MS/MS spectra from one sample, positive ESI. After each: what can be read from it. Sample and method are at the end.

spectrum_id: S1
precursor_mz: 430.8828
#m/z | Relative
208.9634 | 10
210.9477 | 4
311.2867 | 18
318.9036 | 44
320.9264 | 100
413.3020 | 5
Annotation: Reads as inorganic or metal-containing ion. A better scan would help confirm this. Confidence 0.78. RT = 31.4 min

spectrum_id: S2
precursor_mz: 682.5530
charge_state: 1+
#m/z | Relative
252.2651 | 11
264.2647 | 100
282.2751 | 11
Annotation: Reads as inorganic or metal-containing ion. A better scan would help confirm this. Confidence 0.78. RT = 52.5 min

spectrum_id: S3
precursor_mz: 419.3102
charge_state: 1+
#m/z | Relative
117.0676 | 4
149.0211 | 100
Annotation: Ion formula probably C18H35N12+. A better scan would help confirm this. Some main peaks are unassigned, so the spectrum may be mixed. RT = 44.7 min

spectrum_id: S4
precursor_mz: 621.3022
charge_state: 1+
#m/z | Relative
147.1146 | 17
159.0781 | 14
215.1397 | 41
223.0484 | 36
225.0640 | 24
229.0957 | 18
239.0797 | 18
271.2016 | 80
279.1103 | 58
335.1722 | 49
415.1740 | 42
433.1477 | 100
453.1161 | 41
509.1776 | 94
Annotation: Formula candidates: C31H45N2O11+ (90% of fragment height). RT = 44.7 min

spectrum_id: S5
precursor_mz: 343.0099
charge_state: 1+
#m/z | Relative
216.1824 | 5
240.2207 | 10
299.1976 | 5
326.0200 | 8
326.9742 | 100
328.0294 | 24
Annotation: Reads as inorganic or metal-containing ion. A better scan would help confirm this. Confidence 0.78. RT = 50.7 min

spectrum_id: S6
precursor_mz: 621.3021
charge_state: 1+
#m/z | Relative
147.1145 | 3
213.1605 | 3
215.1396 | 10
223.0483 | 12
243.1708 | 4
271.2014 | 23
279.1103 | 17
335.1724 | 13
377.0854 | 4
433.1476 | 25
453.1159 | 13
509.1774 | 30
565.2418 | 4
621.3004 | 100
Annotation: Neutral losses: C4H8 to 565.2418. Formula candidates: C31H45N2O11+ (90% of fragment height). RT = 41.4 min

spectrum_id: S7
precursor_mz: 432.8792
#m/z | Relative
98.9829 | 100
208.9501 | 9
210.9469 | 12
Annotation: Reads as inorganic or metal-containing ion. Confidence 0.80. RT = 39.2 min

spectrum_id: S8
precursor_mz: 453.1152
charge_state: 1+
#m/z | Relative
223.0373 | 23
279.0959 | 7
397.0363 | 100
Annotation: Ion formula probably C22H22NaO9+. A better scan would help confirm this. Some main peaks are unassigned, so the spectrum may be mixed. RT = 38.0 min

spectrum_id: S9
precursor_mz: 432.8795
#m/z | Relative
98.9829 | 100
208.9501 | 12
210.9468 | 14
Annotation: Reads as inorganic or metal-containing ion. Confidence 0.80. RT = 33.6 min

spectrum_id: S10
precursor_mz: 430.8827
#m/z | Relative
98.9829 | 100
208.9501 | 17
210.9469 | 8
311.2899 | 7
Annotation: Reads as inorganic or metal-containing ion. Confidence 0.80. RT = 41.4 min

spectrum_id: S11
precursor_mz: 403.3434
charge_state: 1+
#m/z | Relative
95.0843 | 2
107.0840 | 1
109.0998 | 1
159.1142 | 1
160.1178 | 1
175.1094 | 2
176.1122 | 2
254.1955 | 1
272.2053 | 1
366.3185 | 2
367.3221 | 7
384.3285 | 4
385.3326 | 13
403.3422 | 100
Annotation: Neutral losses: H2O to 385.3326, 2 H2O to 367.3221. Formula candidates: C23H47O5+ (28% of fragment height). The first would be C23H46O5 as [M+H]+. Under C23H47O5+: peaks explained: 385.3326 C23H45O4+, 367.3221 C23H43O3+. RT = 31.7 min

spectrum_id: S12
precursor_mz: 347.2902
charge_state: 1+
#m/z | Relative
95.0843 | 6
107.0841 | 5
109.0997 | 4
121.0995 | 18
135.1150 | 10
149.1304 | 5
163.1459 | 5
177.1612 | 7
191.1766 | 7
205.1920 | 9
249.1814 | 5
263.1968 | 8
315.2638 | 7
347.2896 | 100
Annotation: Neutral losses: CH4O to 315.2638. RT = 40.0 min

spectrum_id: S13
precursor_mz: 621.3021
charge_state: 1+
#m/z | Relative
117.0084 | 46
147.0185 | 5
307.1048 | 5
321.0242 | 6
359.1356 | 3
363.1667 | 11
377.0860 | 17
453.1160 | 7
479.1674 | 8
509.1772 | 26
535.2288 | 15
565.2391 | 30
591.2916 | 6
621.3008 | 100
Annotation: Neutral losses: CH2O to 591.2916, C4H8 to 565.2391. Formula candidates: C31H45N2O11+ (95% of fragment height). RT = 35.5 min

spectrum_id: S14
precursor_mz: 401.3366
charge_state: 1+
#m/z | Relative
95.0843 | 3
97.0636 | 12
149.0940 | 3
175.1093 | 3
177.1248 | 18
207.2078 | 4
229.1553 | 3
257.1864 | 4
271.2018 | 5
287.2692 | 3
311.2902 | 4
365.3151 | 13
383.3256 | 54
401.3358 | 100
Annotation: Ion formula probably C22H45N2O4+. A better scan would help confirm this. Confidence 0.72. RT = 31.5 min.
Assigned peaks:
- m/z 229.1553 C11H21N2O3+
- m/z 257.1864 C13H25N2O3+
- m/z 271.2018 C14H27N2O3+
- m/z 287.2692 C16H35N2O2+
- m/z 365.3151 C22H41N2O2+ (2 H2O lost)
- m/z 383.3256 C22H43N2O3+ (H2O lost)
- m/z 401.3358 C22H45N2O4+ (precursor)

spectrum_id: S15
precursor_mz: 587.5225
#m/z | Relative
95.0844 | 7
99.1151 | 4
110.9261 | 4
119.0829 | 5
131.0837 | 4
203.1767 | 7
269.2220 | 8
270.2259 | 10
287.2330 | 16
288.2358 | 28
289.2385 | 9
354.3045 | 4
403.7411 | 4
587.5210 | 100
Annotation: Unassigned. RT = 48.3 min

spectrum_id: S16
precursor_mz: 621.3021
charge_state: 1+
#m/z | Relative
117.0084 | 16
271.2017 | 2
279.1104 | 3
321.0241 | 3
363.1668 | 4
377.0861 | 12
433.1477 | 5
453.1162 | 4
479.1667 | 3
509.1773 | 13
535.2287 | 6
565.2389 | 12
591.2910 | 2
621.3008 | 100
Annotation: Neutral losses: CH2O to 591.2910, C4H8 to 565.2389. Formula candidates: C31H45N2O11+ (96% of fragment height). RT = 40.3 min

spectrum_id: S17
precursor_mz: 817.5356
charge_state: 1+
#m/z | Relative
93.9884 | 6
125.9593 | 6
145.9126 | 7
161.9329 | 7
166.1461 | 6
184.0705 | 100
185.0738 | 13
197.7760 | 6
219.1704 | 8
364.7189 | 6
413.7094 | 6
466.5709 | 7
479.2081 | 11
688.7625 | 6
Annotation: Ion formula probably C42H78N2O11P+. A better scan would help confirm this. RT = 39.9 min

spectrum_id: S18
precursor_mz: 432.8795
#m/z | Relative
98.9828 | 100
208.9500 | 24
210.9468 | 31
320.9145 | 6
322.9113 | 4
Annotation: Reads as inorganic or metal-containing ion. Confidence 0.80. RT = 37.2 min

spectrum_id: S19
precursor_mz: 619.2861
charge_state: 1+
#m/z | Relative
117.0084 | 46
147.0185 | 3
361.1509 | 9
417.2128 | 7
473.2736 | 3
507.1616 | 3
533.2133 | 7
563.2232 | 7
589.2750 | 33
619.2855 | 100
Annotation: Neutral losses: CH2O to 589.2750, C4H8 to 563.2232. Formula candidates: C31H43N2O11+ (91% of fragment height). RT = 34.2 min

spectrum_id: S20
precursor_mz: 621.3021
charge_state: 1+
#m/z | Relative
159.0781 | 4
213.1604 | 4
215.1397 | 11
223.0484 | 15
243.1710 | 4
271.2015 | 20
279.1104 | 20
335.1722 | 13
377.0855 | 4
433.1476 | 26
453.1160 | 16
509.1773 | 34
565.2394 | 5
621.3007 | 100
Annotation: Neutral losses: C4H8 to 565.2394. Formula candidates: C31H45N2O11+ (93% of fragment height). RT = 39.2 min

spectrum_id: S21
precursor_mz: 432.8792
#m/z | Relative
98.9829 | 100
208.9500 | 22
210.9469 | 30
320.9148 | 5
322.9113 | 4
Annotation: Reads as inorganic or metal-containing ion. Confidence 0.80. RT = 32.5 min

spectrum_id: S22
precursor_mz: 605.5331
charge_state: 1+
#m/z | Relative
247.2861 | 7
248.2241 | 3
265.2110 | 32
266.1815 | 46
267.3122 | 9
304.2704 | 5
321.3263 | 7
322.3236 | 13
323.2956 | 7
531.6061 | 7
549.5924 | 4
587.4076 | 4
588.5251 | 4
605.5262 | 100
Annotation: Ion formula probably C39H71O4+. What was isolated is the M+2 isotope of that ion. RT = 49.6 min

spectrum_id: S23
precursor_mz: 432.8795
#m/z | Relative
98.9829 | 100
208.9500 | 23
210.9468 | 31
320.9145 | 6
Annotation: Reads as inorganic or metal-containing ion. Confidence 0.80. RT = 40.5 min

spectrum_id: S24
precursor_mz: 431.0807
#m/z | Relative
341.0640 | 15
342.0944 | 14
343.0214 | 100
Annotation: Reads as inorganic or metal-containing ion. A better scan would help confirm this. Confidence 0.78. RT = 50.7 min

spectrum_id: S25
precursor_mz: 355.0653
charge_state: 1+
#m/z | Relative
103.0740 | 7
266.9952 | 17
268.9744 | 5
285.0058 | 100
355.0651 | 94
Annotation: Reads as siloxane background ion. Confidence 0.95. RT = 41.2 min

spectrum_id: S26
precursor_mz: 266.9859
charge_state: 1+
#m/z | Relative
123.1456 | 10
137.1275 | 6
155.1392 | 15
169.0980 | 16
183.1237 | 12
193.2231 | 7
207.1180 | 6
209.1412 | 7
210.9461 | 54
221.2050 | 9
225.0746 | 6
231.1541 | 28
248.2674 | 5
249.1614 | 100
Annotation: Reads as inorganic or metal-containing ion. A better scan would help confirm this. Confidence 0.78. RT = 36.5 min

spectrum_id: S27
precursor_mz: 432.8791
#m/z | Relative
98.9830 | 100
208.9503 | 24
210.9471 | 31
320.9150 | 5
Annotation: Reads as inorganic or metal-containing ion. Confidence 0.80. RT = 34.8 min

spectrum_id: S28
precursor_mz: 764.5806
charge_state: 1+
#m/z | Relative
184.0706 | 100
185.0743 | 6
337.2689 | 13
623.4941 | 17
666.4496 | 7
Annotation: Ion formula probably C41H83NO9P+. A better scan would help confirm this. RT = 51.8 min

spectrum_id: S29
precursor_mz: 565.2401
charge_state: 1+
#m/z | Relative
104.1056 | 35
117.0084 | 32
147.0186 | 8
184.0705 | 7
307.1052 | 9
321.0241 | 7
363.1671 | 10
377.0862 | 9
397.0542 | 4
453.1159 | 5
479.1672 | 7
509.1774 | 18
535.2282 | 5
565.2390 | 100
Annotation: Neutral losses: CH2O to 535.2282, C4H8 to 509.1774. RT = 35.9 min

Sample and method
Species: Homo sapiens
Mass spectrometer: LTQ Orbitrap Velos
Preparation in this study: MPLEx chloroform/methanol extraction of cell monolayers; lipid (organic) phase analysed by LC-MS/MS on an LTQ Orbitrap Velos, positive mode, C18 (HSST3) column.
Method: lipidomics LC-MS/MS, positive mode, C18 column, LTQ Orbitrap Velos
Material: cultured lung cells, lipid extract
Extract: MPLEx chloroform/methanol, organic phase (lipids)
Treatment: mock infection
Strain: Calu-3
Time: 0 h
Title: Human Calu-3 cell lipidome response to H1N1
